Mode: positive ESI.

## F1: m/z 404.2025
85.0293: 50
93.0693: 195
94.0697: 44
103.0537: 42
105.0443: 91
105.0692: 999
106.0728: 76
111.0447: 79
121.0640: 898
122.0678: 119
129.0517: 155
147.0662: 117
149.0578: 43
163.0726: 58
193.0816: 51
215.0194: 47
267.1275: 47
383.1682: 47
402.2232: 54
Candidate ion formulas, none certain: C17H30N3O8+ (score 0.13, explains 90%). Fragments with one fitting formula: 85.0293 C4H5O2+. Retention time: 5.3 min.

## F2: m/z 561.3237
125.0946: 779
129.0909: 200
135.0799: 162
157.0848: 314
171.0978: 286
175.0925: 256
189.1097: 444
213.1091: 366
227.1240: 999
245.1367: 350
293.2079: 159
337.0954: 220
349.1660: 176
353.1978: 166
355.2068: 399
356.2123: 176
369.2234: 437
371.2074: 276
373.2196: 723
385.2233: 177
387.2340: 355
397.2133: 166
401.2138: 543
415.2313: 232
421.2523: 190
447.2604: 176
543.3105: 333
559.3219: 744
Tentative composition C28H49O11+. Confidence 0.76. Retention time: 5.5 min.
Annotated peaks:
125.0946 C8H13O+
129.0909 C7H13O2+
135.0799 C9H11O+
157.0848 C8H13O3+
245.1367 C12H21O5+
353.1978 C19H29O6+
371.2074 C19H31O7+
373.2196 C19H33O7+
385.2233 C20H33O7+
387.2340 C20H35O7+
401.2138 C20H33O8+
415.2313 C21H35O8+
447.2604 C22H39O9+

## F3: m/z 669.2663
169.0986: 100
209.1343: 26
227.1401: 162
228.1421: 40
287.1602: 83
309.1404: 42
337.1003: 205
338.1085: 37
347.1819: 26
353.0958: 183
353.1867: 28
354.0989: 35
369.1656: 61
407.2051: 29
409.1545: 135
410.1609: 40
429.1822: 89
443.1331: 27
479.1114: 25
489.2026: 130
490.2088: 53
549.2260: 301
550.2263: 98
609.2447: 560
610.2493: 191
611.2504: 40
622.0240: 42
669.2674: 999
Tentative composition C30H46NaO15+. A better scan would help confirm this. Confidence 0.65. Retention time: 5.3 min.
Annotated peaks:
209.1343 C16H17+
227.1401 C14H20NaO+
287.1602 C16H24NaO3+
369.1656 C20H26NaO5+
443.1331 C14H28NaO14+
479.1114 C20H24NaO12+
489.2026 C22H33O12+
549.2260 C26H38NaO11+
669.2674 C30H46NaO15+ (precursor)

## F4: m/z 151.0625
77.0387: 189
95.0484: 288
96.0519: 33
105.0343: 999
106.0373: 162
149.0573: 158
Ion formula C6H7N4O+; adduct and structure open. A better scan would help confirm this. Much of the strong signal is not assigned to this ion. Retention time: 6.0 min.

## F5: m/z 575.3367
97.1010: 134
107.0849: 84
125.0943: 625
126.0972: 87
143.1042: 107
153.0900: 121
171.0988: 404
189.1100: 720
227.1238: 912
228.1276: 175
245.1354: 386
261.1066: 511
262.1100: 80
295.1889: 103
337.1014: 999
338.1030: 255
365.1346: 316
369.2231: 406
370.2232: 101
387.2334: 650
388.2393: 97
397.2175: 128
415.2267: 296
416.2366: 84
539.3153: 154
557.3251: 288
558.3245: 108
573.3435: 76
Neutral losses: H2O to 557.3251, 2 H2O to 539.3153. Fragments with one fitting formula: 97.1010 C7H13+. Retention time: 5.7 min.

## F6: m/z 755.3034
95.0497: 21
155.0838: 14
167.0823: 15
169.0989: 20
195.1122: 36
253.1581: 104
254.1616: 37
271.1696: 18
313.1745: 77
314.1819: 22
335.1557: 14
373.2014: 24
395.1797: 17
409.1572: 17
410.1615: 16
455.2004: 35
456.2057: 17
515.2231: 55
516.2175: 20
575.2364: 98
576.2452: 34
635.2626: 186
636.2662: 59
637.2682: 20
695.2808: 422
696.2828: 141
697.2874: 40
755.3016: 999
Neutral losses: C2H4O2 to 695.2808, C6H12O6 to 575.2364. Retention time: 5.5 min.

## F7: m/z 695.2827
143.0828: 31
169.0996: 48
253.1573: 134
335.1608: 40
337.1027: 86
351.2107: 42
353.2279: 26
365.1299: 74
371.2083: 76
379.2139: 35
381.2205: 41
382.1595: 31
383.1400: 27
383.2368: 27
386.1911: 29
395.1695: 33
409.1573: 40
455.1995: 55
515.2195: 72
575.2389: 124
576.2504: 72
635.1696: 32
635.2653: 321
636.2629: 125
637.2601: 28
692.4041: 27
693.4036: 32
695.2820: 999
Tentative composition C32H48NaO15+. A better scan would help confirm this. Confidence 0.82. Retention time: 5.5 min.
Annotated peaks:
383.2368 C19H36NaO6+
409.1573 C13H29O14+
455.1995 C24H32NaO7+
635.2653 C30H44NaO13+ (C2H4O2 lost)
695.2820 C32H48NaO15+ (precursor)

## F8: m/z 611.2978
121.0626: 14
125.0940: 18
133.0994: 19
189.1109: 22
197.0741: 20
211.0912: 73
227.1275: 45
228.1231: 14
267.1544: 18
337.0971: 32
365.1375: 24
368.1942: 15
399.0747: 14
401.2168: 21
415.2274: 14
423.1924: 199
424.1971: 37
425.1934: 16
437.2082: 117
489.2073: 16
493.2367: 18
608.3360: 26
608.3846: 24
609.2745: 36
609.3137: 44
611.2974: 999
Tentative composition C29H48NaO12+. A better scan would help confirm this. Retention time: 5.6 min.

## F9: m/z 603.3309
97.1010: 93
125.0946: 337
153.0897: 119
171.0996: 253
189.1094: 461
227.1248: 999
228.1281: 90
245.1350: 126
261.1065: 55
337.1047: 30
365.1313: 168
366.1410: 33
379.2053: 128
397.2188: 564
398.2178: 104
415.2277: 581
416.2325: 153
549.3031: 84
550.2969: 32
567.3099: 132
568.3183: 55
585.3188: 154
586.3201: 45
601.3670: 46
Tentative composition C30H51O12+. This ion alone may not settle the call. Much of the strong signal is not assigned to this ion. Retention time: 5.8 min.

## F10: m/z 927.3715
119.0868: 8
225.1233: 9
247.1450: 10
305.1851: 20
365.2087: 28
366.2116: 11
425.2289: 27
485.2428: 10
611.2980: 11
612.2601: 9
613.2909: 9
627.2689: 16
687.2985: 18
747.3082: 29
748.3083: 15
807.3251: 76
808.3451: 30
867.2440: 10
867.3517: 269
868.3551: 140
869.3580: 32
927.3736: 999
Neutral losses: C2H4O2 to 867.3517, C6H12O6 to 747.3082. Retention time: 5.9 min.

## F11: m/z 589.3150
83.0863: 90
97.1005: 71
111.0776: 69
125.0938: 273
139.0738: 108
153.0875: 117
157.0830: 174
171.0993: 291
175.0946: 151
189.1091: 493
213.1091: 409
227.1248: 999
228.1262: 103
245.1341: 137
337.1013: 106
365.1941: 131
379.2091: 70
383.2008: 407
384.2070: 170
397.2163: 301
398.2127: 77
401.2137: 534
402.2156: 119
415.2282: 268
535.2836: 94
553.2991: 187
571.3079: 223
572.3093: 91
Tentative composition C29H49O12+. This ion alone may not settle the call. Much of the strong signal is not assigned to this ion. Retention time: 5.6 min.

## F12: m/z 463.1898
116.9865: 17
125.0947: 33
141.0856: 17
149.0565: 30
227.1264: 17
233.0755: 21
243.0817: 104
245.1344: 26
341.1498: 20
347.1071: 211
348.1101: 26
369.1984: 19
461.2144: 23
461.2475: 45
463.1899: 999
Ion C22H32NaO9+, likely [M+Na]+ of C22H32O9; structure open. Confidence 0.80. Retention time: 5.4 min.
Annotated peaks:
149.0565 C7H10NaO2+
347.1071 C16H20NaO7+
463.1899 C22H32NaO9+ (precursor)

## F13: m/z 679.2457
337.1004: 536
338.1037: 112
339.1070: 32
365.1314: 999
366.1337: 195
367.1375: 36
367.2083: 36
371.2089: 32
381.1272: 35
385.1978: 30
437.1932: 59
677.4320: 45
No annotation. Retention time: 5.8 min.

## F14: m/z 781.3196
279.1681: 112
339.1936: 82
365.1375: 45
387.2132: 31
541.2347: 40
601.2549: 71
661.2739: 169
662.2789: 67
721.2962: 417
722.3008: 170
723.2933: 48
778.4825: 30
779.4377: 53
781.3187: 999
Tentative composition C36H54NaO17+. A better scan would help confirm this. Retention time: 5.7 min.

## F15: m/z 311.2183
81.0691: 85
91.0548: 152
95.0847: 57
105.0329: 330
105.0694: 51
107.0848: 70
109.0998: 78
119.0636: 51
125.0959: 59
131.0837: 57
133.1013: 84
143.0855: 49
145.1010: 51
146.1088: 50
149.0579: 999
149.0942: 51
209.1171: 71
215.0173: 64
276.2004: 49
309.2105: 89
Ion C18H31O4+, likely [M+H]+ of C18H30O4; structure open. Much of the strong signal is not assigned to this ion. Retention time: 5.5 min.

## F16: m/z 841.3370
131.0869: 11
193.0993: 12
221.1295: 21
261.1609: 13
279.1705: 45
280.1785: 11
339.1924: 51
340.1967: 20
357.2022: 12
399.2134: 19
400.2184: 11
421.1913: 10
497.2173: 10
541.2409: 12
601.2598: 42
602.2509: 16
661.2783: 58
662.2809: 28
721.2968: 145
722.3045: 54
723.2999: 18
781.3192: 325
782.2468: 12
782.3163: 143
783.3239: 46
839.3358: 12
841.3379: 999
Neutral losses: C2H4O2 to 781.3192, C6H12O6 to 661.2783. Retention time: 5.7 min.

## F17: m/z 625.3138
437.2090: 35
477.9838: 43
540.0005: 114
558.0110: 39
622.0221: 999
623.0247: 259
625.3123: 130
Tentative composition C30H50NaO12+. A better scan would help confirm this. Much of the strong signal is not assigned to this ion. Retention time: 5.8 min.

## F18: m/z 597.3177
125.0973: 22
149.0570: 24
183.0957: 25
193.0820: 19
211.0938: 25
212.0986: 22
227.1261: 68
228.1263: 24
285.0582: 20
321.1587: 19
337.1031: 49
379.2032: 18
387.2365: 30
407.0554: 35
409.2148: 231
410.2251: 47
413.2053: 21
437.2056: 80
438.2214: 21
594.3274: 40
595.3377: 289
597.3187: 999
Tentative composition C29H50NaO11+. A better scan would help confirm this. Retention time: 5.7 min.

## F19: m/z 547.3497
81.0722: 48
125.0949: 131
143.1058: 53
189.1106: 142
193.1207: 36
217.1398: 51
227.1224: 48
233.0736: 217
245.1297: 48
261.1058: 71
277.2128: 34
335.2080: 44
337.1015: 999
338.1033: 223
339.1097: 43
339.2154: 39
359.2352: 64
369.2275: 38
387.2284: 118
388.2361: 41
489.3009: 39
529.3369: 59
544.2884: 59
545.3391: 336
Tentative composition C28H51O10+. A better scan would help confirm this. Much of the strong signal is not assigned to this ion. Retention time: 5.6 min.

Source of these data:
Organism: Homo sapiens
Mass spectrometer: maXis
Preparation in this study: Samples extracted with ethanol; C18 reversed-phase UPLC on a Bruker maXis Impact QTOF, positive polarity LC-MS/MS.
Method: C18 RP-UPLC maXis Impact positive mode
Clinical group: healthy late preterm infant
Material: skin swab
